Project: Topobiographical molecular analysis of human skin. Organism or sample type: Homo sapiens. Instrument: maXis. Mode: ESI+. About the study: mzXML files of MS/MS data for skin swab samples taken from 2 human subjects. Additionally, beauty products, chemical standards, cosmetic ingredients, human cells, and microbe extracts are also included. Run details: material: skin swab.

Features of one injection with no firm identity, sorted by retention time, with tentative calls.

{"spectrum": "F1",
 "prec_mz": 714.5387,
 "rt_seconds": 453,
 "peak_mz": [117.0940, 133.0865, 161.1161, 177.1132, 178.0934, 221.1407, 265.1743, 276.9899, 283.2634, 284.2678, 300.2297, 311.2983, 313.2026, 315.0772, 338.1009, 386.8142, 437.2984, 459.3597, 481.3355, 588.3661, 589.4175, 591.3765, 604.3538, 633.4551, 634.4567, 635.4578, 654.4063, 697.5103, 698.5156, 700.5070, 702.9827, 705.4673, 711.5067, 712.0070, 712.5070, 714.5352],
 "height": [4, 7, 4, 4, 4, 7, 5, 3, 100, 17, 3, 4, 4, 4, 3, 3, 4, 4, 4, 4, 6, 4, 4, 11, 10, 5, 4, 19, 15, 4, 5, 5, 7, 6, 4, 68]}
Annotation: [M+NH4]+ of C36H72O12; a weak lead is CCCCCCCCCCCCCCCC(=O)OCCOCCOCCOCCOCCOCCOCCOCCOCCOCCO or something close to it. A better scan would help confirm this. (p = 0.60).
Peak assignments: 133.0865 C6H13O3+; 161.1161 C8H17O3+; 283.2634 C18H35O2+; 481.3355 C24H49O9+; 633.4551 C34H65O10+ loss of C2H11NO2; 697.5103 C36H73O12+ loss of NH3; 714.5352 C36H76NO12+ precursor
Chance of each structure for C36H72O12 [M+NH4]+: CCCCCCCCCCCCCCCC(=O)OCCOCCOCCOCCOCCOCCOCCOCCOCCOCCO 60%; something else 40%

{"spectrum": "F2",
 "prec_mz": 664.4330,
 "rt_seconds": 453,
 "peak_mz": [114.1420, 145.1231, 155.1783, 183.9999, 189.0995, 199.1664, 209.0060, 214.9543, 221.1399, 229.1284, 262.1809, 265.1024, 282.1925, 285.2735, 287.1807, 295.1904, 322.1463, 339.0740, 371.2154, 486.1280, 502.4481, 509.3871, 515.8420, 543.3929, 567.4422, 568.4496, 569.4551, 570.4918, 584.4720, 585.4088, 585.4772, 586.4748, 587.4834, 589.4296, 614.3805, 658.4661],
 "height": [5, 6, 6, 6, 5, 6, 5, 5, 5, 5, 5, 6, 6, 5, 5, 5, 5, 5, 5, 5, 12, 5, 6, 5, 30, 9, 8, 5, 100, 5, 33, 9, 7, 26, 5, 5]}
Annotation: Best ion formula, uncertain: C30H66NO12S+. This ion alone may not settle the call.

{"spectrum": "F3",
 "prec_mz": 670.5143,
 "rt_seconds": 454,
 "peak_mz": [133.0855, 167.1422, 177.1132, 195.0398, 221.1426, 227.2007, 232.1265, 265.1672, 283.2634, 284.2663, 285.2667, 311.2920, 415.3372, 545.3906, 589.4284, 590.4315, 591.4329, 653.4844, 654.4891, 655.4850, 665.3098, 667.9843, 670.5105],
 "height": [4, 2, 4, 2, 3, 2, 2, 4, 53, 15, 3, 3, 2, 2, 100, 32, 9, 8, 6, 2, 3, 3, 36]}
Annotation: [M+NH4]+ of C34H68O11; a weak lead is CCCCCCCCCCCCCCCC(=O)OCCOCCOCCOCCOCCOCCOCCOCCOCCO or something close to it. A better scan would help confirm this. (p = 0.54).
Peak assignments: 283.2634 C18H35O2+; 589.4284 C32H61O9+ loss of C2H11NO2; 653.4844 C34H69O11+ loss of NH3; 670.5105 C34H72NO11+ precursor
Chance of each structure for C34H68O11 [M+NH4]+: CCCCCCCCCCCCCCCC(=O)OCCOCCOCCOCCOCCOCCOCCOCCOCCO 54%; something else 46%

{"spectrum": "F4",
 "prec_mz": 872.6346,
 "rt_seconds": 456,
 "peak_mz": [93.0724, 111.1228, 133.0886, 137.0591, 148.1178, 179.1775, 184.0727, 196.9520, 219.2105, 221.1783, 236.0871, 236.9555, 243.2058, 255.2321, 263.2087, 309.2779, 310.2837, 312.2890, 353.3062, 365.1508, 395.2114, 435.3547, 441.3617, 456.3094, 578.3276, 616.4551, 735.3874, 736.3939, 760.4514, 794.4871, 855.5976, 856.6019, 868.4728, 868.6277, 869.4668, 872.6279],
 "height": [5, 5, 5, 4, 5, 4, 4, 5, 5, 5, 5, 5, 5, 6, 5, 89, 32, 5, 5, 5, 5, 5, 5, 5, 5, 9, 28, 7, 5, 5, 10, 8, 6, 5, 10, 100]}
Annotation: C44H90NO15+; most likely C44H86O15 as [M+NH4]+. No structure assigned. A better scan would help confirm this. (p = 0.75).
Peak assignments: 137.0591 C8H9O2+; 179.1775 C13H23+; 219.2105 C16H27+; 255.2321 C16H31O2+; 309.2779 C20H37O2+; 855.5976 C44H87O15+ loss of NH3; 856.6019 C43H86NO15+ loss of CH4; 872.6279 C44H90NO15+ precursor
Chance of each structure for C44H86O15 [M+NH4]+: CCCCCCCCC=CCCCCCCCC(=O)OCCOCCOCCOCCOCCOCCOCCOCCOCCOCCOCCOCCOCCO (in silico) 14%; something else 86%

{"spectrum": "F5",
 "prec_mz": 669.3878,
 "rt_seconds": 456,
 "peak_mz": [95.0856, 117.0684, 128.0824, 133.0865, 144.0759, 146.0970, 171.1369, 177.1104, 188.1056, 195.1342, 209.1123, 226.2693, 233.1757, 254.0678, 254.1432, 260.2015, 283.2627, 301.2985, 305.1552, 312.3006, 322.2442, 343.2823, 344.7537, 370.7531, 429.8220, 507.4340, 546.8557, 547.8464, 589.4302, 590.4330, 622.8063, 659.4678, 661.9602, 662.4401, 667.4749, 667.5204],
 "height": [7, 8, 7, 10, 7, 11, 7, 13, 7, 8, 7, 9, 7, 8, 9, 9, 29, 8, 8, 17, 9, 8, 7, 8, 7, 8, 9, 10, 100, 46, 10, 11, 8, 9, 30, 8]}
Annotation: [M+Na]+ of C30H62O12S; a weak lead is CCCCCCCCCCCCCCOCCOCCOCCOCCOCCOCCOCCOCCOS(=O)(=O)O or something close to it. A better scan would help confirm this. (p = 0.55).
Peak assignments: 95.0856 C7H11+; 133.0865 C6H13O3+; 171.1369 C10H19O2+; 177.1104 C8H17O4+; 195.1342 C10H20NaO2+; 233.1757 C12H25O4+; 283.2627 C18H35O2+; 343.2823 C20H39O4+; 589.4302 C30H62NaO9+ loss of SO3
Chance of each structure for C30H62O12S [M+Na]+: CCCCCCCCCCCCCCOCCOCCOCCOCCOCCOCCOCCOCCOS(=O)(=O)O 55%; something else 45%

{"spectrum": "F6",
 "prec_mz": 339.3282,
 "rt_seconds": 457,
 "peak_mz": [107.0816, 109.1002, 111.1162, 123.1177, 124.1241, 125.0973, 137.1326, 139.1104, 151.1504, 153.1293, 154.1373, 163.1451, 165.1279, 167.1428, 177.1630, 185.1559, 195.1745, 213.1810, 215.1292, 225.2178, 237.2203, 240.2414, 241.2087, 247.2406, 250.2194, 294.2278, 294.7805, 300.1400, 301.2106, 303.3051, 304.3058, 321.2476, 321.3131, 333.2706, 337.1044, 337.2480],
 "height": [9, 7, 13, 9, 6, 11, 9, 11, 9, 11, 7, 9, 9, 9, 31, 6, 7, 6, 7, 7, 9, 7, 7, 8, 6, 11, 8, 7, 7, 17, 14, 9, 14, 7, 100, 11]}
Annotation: Best ion formula, uncertain: C22H43O2+. A better scan would help confirm this. Much of the strong signal is not assigned to this ion.

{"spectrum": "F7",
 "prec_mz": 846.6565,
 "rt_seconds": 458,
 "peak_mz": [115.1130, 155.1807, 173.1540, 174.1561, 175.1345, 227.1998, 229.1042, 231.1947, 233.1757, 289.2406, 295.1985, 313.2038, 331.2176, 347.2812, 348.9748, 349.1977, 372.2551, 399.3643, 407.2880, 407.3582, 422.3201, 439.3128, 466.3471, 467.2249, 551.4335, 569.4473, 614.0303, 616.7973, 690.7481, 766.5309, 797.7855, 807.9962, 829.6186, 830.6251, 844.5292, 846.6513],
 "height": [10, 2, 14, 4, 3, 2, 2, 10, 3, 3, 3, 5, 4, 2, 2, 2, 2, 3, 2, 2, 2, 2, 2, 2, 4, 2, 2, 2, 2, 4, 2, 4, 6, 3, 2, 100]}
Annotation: Best ion formula, uncertain: C43H92NO14+. A better scan would help confirm this. (p = 0.66).
Peak assignments: 173.1540 C10H21O2+; 227.1998 C14H27O2+; 229.1042 C11H17O5+; 231.1947 C13H27O3+; 349.1977 C20H29O5+; 372.2551 C23H34NO3+; 399.3643 C28H47O+; 407.2880 C28H39O2+; 829.6186 C43H89O14+ loss of NH3; 830.6251 C42H88NO14+ loss of CH4; 846.6513 C43H92NO14+ precursor

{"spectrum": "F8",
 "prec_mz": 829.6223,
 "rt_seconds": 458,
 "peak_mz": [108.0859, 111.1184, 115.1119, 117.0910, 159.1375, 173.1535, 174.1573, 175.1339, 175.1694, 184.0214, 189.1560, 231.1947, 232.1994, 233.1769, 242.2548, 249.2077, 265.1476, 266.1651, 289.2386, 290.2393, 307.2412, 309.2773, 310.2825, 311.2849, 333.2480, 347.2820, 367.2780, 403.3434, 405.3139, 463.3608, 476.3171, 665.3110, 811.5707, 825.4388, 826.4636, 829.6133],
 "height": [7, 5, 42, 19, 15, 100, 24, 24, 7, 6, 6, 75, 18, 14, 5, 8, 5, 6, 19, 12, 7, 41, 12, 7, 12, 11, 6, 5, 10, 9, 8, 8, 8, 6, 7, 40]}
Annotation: C43H89O14+; most likely C43H88O14 as [M+H]+. No structure assigned. A better scan would help confirm this. (p = 0.86).
Peak assignments: 115.1119 C7H15O+; 117.0910 C6H13O2+; 159.1375 C9H19O2+; 173.1535 C10H21O2+; 175.1339 C9H19O3+; 175.1694 C10H23O2+; 231.1947 C13H27O3+; 289.2386 C16H33O4+; 307.2412 C23H31+; 309.2773 C20H37O2+; 367.2780 C22H39O4+; 403.3434 C23H47O5+; 405.3139 C29H41O+; 463.3608 C25H51O7+; 829.6133 C43H89O14+ precursor
Chance of each structure for C43H88O14 [M+H]+: CCCCOC(C)COC(C)COC(C)COC(C)COC(C)COC(C)COC(C)COC(C)COC(C)COC(C)COC(C)COC(C)COC(C)CO 15%; CCCCOCC(C)OCC(C)OCC(C)OCC(C)OCC(C)OCC(C)OCC(C)OCC(C)OCC(C)OCC(C)OCC(C)OCC(C)OCC(C)O (in silico) 6%; CCCCOCCCOCCCOCCCOCCCOCCCOCCCOCCCOCCCOCCCOCCCOCCCOCCCOCCCO 4%; something else 75%

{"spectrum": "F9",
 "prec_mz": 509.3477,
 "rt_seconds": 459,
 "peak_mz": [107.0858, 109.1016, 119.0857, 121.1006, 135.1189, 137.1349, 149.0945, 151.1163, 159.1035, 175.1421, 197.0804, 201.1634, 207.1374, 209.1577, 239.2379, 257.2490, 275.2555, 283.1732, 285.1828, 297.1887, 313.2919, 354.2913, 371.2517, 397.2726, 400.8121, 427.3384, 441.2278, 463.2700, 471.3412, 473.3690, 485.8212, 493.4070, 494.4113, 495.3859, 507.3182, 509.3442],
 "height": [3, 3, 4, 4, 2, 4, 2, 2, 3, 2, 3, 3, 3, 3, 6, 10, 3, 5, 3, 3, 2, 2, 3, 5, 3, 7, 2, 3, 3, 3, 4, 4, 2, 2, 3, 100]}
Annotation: Best ion formula, uncertain: C27H50NaO7+.
Peak assignments: 107.0858 C8H11+; 109.1016 C8H13+; 119.0857 C9H11+; 121.1006 C9H13+; 197.0804 C10H13O4+; 201.1634 C15H21+; 207.1374 C13H19O2+; 239.2379 C16H31O+; 257.2490 C16H33O2+; 275.2555 C16H35O3+; 283.1732 C12H27O7+; 297.1887 C13H29O7+; 371.2517 C24H35O3+; 509.3442 C27H50NaO7+ precursor

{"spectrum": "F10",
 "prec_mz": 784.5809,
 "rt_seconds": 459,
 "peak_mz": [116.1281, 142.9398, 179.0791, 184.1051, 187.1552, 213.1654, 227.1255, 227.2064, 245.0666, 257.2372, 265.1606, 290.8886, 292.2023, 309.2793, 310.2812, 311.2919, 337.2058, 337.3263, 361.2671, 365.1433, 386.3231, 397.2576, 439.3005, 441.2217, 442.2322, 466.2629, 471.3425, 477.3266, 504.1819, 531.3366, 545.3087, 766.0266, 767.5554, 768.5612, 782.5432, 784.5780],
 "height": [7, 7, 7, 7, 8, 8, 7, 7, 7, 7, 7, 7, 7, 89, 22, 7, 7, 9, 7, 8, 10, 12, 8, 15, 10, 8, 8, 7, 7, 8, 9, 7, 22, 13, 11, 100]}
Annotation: C40H82NO13+; most likely C40H78O13 as [M+NH4]+. No structure assigned. A better scan would help confirm this. (p = 0.74).
Peak assignments: 227.1255 C12H19O4+; 265.1606 C12H25O6+; 292.2023 C21H26N+; 309.2793 C20H37O2+; 311.2919 C20H39O2+; 365.1433 C15H25O10+; 386.3231 C22H44NO4+; 397.2576 C22H37O6+; 531.3366 C24H51O12+; 545.3087 C24H49O13+; 767.5554 C40H79O13+ loss of NH3; 784.5780 C40H82NO13+ precursor
Chance of each structure for C40H78O13 [M+NH4]+: CCCCCCCCC=CCCCCCCCC(=O)OCCOCCOCCOCCOCCOCCOCCOCCOCCOCCOCCO (in silico) 15%; something else 85%

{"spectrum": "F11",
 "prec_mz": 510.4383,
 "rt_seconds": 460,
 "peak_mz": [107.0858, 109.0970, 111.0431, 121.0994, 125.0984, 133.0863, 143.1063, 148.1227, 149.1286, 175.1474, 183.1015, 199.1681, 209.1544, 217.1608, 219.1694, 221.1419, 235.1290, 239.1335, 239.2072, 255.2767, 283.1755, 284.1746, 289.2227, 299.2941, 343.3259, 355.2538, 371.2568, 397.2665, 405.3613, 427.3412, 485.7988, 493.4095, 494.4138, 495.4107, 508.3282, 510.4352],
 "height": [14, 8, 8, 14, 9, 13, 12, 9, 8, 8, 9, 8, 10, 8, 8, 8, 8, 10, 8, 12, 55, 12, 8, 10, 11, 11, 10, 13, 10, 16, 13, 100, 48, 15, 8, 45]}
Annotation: [M+NH4]+ of C27H56O7; a weak lead is CCCCCCCCCCCCCCCOCCOCCOCCOCCOCCOCCO or something close to it. A better scan would help confirm this. (p = 0.58).
Peak assignments: 107.0858 C8H11+; 111.0431 C6H7O2+; 121.0994 C9H13+; 143.1063 C8H15O2+; 175.1474 C13H19+; 183.1015 C10H15O3+; 199.1681 C12H23O2+; 209.1544 C13H21O2+; 283.1755 C12H27O7+; 493.4095 C27H57O7+ loss of NH3; 510.4352 C27H60NO7+ precursor
Chance of each structure for C27H56O7 [M+NH4]+: CCCCCCCCCCCCCCCOCCOCCOCCOCCOCCOCCO 58%; something else 42%

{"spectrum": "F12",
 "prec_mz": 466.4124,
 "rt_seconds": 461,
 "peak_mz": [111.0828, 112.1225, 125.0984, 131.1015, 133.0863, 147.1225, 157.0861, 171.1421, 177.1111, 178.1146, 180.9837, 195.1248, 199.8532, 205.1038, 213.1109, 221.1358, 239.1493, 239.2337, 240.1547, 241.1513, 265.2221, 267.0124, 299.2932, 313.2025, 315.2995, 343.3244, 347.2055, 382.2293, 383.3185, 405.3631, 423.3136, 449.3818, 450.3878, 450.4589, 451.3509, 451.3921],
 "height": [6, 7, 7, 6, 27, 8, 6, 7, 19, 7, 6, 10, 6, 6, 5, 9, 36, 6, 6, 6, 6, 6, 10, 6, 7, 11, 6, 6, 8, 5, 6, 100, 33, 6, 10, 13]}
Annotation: C25H56NO6+; most likely C25H52O6 as [M+NH4]+. No structure assigned. (p = 0.80).
Peak assignments: 157.0861 C8H13O3+; 205.1038 C9H17O5+; 239.1493 C10H23O6+; 239.2337 C16H31O+; 449.3818 C25H53O6+ loss of NH3
Chance of each structure for C25H52O6 [M+NH4]+: CCCCCCCCCCCCCCCOCCOCCOCCOCCOCCO 45%; CC(C)CCCC(C)CCCC(C)CCOCCOCCOCCOCCOCCO 7%; something else 48%

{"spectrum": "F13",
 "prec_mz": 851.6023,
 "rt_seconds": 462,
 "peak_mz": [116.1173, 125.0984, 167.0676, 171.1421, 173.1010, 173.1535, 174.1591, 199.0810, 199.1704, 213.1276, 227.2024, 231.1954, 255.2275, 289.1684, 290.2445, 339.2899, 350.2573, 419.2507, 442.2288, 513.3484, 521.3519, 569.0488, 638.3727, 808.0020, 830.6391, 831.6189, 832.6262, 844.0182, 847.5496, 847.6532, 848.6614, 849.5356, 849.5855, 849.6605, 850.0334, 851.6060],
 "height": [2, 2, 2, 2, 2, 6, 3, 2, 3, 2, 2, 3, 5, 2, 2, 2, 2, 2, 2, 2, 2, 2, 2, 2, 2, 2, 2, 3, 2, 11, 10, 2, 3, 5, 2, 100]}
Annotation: The ion is C43H88NaO14+. This ion alone may not settle the call.

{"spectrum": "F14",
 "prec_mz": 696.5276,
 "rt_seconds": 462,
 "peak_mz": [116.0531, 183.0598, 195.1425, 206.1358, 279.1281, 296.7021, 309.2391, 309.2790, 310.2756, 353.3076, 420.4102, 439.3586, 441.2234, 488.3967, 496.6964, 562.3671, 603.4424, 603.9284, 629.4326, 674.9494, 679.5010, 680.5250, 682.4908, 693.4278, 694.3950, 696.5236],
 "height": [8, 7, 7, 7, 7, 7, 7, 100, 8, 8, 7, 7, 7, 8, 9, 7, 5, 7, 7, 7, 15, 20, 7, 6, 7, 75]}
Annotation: [M+NH4]+ of C36H70O11; a weak lead is CCCCCCCCC=CCCCCCCCC(=O)OCCOCCOCCOCCOCCOCCOCCOCCOCCO or something close to it. Likely class: Fatty Acyls. A better scan would help confirm this. (p = 0.61).
Peak assignments: 206.1358 C9H20NO4+; 309.2391 C19H33O3+; 309.2790 C20H37O2+; 310.2756 C19H36NO2+; 488.3967 C27H54NO6+; 603.4424 C33H63O9+ loss of C3H11NO2; 679.5010 C36H71O11+ loss of NH3; 696.5236 C36H74NO11+ precursor
Chance of each structure for C36H70O11 [M+NH4]+: CCCCCCCCC=CCCCCCCCC(=O)OCCOCCOCCOCCOCCOCCOCCOCCOCCO 61%; something else 39%

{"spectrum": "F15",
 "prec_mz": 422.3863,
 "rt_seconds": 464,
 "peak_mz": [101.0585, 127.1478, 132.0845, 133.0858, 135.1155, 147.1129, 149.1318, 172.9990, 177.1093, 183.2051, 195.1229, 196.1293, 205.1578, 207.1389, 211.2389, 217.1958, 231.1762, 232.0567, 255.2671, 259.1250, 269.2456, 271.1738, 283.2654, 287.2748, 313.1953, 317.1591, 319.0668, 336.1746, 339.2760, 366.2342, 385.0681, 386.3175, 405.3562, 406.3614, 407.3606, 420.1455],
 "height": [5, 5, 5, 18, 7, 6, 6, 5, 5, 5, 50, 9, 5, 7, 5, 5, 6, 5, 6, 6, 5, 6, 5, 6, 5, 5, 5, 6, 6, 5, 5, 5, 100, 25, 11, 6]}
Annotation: Best ion formula, uncertain: C23H52NO5+. A better scan would help confirm this. (p = 0.73).
Peak assignments: 101.0585 C5H9O2+; 127.1478 C9H19+; 135.1155 C10H15+; 149.1318 C11H17+; 195.1229 C8H19O5+; 205.1578 C14H21O+; 211.2389 C15H31+; 217.1958 C16H25+; 405.3562 C23H49O5+ loss of NH3
Chance of each structure for C23H48O5 [M+NH4]+: 2-[2-[2-(2-pentadecoxyethoxy)ethoxy]ethoxy]ethanol, CCCCCCCCCCCCCCCOCCOCCOCCOCCO 27%; something else 73%

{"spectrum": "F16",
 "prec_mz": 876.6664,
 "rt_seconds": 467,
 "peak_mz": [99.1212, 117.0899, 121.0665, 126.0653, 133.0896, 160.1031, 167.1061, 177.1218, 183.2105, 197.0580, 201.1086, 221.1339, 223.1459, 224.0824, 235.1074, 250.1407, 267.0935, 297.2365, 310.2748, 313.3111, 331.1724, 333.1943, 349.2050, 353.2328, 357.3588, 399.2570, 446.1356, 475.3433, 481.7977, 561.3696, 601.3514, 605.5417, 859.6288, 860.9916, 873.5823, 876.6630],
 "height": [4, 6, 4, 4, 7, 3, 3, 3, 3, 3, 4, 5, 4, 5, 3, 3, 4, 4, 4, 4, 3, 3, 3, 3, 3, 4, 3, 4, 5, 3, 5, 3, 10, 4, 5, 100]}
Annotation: Best ion formula, uncertain: C44H94NO15+. A better scan would help confirm this. (p = 0.89).
Peak assignments: 117.0899 C6H13O2+; 167.1061 C10H15O2+; 183.2105 C13H27+; 197.0580 C13H9O2+; 201.1086 C10H17O4+; 221.1339 C17H17+; 223.1459 C17H19+; 250.1407 C14H20NO3+; 310.2748 C19H36NO2+; 313.3111 C20H41O2+; 331.1724 C16H27O7+; 399.2570 C18H39O9+; 475.3433 C29H47O5+; 859.6288 C44H91O15+ loss of NH3; 876.6630 C44H94NO15+ precursor
